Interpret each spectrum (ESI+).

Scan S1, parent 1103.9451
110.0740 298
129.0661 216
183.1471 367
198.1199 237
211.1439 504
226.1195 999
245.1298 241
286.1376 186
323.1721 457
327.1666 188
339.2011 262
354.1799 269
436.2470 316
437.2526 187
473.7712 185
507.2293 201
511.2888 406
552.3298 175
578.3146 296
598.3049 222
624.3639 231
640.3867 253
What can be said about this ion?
Small ions: 129.0661 C5H9N2O2+. No formula scored well. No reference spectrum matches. Eluted at 304 s.

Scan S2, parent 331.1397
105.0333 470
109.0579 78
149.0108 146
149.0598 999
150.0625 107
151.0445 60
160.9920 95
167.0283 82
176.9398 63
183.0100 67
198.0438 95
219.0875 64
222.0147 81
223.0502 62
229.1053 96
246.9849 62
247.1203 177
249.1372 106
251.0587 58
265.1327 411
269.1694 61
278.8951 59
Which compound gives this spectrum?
Ion C16H19N4O4+, likely [M+H]+ of C16H18N4O4; structure open. Eluted at 337 s.
Peak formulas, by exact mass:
- 105.0333 C7H5O+
- 149.0598 C9H9O2+
- 219.0875 C10H11N4O2+
- 223.0502 C13H7N2O2+
- 247.1203 C14H17NO3+•
- 249.1372 C14H19NO3+•

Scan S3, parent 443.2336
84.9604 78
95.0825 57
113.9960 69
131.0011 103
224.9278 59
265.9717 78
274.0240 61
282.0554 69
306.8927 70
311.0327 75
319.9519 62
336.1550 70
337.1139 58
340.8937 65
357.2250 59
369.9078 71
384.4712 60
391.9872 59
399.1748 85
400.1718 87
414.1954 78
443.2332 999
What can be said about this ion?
Ion formula probably C28H31N2O3+. Eluted at 347 s.

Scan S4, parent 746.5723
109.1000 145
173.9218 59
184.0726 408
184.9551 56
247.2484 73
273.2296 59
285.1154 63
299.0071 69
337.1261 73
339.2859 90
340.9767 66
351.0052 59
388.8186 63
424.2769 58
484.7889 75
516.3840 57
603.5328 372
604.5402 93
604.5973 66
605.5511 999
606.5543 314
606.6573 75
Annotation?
Ion formula probably C41H81NO8P+. Class: Glycerophospholipids. Eluted at 503 s.
Peak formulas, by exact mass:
- 184.0726 C5H15NO4P+
- 603.5328 C39H71O4+
- 604.5402 C35H75NO4P+
- 605.5511 C39H73O4+

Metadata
Source: Homo sapiens
Mass spectrometer: maXis
Method: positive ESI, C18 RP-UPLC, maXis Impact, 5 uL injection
Material: breast milk
Clinical group: healthy
Extract: methanol-water (4:1)
MassIVE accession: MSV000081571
